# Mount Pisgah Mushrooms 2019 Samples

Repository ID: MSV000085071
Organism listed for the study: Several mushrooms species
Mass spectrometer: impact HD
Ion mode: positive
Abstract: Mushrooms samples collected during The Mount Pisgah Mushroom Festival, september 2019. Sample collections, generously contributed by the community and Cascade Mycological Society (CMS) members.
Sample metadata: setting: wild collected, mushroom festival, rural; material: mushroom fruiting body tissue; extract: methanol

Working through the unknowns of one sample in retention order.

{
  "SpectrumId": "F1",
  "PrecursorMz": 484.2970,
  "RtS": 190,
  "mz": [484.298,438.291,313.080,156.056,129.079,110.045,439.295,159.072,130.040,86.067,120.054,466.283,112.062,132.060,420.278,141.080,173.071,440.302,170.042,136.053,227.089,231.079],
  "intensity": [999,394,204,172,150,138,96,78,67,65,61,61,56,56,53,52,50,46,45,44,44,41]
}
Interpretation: Losses from the precursor: H2O to 466.283, CH2O2 to 438.291. No confident formula. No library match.

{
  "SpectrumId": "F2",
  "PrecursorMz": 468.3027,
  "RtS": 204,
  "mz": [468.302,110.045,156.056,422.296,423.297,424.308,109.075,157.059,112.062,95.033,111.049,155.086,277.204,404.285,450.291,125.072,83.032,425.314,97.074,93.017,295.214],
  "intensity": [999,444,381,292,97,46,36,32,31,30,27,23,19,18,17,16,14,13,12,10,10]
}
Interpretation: Losses from the precursor: CH2O2 to 422.296. Low-mass fragments fit 156.056 C9H6N3+, 155.086 C12H11+, 109.075 C6H9N2+. No confident formula. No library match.

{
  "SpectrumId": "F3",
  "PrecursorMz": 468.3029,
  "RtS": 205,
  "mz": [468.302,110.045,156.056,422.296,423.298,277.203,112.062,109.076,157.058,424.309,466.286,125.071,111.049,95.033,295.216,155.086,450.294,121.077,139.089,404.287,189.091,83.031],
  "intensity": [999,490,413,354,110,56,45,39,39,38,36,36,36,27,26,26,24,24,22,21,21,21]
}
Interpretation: Losses from the precursor: CH2O2 to 422.296. Low-mass fragments fit 156.056 C9H6N3+, 155.086 C12H11+, 109.076 C6H9N2+. No confident formula. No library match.

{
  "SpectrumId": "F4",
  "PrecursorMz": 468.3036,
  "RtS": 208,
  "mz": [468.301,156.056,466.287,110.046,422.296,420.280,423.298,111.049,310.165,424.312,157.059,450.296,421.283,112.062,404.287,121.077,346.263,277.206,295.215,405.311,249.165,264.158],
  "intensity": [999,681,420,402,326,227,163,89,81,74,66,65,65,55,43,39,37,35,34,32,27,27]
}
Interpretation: Losses from the precursor: CO2 to 424.312, CH2O2 to 422.296. Low-mass fragments fit 156.056 C9H6N3+. No confident formula. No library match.

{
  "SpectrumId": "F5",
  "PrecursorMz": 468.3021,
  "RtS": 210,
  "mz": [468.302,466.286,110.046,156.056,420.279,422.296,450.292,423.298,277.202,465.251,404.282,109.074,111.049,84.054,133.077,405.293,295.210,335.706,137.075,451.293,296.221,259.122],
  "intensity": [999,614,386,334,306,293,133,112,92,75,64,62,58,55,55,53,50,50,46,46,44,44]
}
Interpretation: Losses from the precursor: H2O to 450.292, CH2O2 to 422.296. No confident formula. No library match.

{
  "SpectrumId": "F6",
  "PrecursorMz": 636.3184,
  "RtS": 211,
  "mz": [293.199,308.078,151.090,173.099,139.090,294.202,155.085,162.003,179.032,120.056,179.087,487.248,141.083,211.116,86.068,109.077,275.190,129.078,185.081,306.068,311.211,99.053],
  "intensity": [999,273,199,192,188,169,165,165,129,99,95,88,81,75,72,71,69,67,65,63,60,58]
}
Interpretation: Low-mass fragments fit 155.085 C12H11+, 109.077 C6H9N2+. No confident formula. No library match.

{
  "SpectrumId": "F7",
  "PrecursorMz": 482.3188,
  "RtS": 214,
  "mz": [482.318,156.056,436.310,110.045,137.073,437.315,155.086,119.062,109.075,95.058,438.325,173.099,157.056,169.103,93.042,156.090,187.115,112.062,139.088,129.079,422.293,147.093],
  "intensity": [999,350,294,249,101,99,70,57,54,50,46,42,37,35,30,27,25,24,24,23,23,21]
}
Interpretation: Low-mass fragments fit 155.086 C12H11+. No confident formula. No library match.

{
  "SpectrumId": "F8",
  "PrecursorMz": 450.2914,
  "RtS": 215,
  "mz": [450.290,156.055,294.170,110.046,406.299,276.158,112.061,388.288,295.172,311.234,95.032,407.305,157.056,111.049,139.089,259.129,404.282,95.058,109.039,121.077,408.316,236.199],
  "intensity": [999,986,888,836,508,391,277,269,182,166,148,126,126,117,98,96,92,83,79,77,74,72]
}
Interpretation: Losses from the precursor: CO2 to 406.299. Low-mass fragments fit 156.055 C9H6N3+. No confident formula. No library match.

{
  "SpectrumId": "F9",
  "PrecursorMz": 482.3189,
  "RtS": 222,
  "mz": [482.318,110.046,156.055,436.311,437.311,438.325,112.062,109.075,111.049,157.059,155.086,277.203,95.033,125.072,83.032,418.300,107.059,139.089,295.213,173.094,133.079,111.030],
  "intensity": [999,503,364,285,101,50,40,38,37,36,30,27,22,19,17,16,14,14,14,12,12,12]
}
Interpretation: Losses from the precursor: CH2O2 to 436.311. Low-mass fragments fit 156.055 C9H6N3+, 155.086 C12H11+. No confident formula. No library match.

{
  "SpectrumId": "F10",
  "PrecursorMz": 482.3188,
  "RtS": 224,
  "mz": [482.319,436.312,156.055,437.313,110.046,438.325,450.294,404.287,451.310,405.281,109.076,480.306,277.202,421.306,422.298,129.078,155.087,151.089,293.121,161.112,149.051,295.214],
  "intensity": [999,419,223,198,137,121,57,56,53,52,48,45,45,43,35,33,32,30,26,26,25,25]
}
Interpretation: Losses from the precursor: CH2O2 to 436.312. Low-mass fragments fit 156.055 C9H6N3+, 109.076 C6H9N2+. No confident formula. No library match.

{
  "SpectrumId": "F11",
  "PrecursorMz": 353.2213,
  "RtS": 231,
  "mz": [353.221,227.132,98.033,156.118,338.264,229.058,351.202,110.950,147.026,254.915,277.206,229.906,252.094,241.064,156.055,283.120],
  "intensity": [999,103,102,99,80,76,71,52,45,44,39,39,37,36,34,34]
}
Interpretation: Tentative composition C20H30N2NaO2+. This scan alone may not settle the call.

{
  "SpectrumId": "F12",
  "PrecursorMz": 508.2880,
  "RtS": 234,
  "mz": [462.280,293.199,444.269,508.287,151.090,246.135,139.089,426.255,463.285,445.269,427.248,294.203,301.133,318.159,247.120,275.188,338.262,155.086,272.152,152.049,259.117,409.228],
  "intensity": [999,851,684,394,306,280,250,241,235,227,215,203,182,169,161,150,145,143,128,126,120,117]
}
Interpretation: Losses from the precursor: CH2O2 to 462.280, CH2O2 + H2O to 444.269. Low-mass fragments fit 155.086 C12H11+. No confident formula. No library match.

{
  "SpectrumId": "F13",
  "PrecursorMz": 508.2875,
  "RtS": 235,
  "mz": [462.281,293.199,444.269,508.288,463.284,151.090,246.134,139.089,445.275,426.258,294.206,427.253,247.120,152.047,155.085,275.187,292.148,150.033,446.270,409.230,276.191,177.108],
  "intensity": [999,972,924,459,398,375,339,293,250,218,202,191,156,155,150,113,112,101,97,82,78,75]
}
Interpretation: Losses from the precursor: CH2O2 to 462.281, CH2O2 + H2O to 444.269. Low-mass fragments fit 155.085 C12H11+. No confident formula. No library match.

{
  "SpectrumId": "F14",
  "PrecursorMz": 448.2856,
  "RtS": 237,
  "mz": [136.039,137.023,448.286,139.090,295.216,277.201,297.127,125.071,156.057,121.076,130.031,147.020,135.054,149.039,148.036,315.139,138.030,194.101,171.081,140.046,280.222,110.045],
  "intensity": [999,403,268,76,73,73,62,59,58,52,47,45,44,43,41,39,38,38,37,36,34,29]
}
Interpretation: Low-mass fragments fit 125.071 C6H9N2O+, 121.076 C7H9N2+. No confident formula. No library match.

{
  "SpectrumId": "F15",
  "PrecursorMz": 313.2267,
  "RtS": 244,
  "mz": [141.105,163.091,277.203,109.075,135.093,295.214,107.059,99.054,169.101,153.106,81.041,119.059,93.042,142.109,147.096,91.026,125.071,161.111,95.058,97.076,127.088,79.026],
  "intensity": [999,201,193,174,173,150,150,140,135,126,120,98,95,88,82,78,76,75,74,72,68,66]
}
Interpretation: Losses from the precursor: H2O to 295.214. Low-mass fragments fit 169.101 C13H13+, 125.071 C6H9N2O+, 109.075 C6H9N2+, 97.076 C5H9N2+. No confident formula. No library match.

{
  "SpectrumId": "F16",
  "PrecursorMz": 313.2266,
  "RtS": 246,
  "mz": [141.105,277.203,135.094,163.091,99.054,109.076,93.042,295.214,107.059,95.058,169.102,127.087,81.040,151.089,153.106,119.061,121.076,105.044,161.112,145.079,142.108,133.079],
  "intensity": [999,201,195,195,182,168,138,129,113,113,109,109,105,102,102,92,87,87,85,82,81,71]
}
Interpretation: Low-mass fragments fit 169.102 C13H13+, 127.087 C6H11N2O+, 121.076 C7H9N2+, 109.076 C6H9N2+, 105.044 C6H5N2+. No confident formula. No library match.

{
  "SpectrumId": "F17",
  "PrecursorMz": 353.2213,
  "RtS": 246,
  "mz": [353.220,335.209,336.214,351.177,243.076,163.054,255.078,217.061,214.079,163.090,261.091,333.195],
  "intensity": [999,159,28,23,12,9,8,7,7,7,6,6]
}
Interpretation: Tentative composition C20H30N2NaO2+. This scan alone may not settle the call. Estimated probability 0.69.
Annotated peaks: 353.220 C20H30N2NaO2+ (precursor); 335.209 C20H28N2NaO+; 163.054 C13H7+

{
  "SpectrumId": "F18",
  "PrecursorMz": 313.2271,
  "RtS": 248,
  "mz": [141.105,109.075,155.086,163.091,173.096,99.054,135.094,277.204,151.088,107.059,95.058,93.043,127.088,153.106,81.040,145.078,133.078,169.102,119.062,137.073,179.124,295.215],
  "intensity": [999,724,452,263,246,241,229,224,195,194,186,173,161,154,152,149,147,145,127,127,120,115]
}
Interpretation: Losses from the precursor: H2O to 295.215. Low-mass fragments fit 155.086 C12H11+. No confident formula. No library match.

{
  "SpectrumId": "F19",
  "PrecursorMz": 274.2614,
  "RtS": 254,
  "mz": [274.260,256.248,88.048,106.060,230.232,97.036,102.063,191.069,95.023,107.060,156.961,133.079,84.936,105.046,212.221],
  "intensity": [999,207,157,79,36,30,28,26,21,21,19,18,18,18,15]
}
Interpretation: No confident formula. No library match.

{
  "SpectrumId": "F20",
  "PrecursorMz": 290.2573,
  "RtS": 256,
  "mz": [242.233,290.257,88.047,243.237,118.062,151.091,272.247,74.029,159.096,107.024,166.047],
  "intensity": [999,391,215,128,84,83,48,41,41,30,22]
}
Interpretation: No confident formula. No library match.

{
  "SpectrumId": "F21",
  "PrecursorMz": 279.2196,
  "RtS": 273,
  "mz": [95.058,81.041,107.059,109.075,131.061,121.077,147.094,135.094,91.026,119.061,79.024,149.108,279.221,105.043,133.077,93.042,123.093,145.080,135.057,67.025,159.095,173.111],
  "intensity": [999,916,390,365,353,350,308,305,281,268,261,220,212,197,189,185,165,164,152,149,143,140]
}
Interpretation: Low-mass fragments fit 123.093 C7H11N2+. No confident formula. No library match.

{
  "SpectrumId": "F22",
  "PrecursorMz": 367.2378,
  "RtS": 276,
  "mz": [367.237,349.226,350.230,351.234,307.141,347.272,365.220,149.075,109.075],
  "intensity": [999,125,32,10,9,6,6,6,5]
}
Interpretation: Losses from the precursor: H2O to 349.226. Formula candidates: C23H31N2O2+, score 0.81. If right, neutral C23H30N2O2, [M+H]+. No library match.
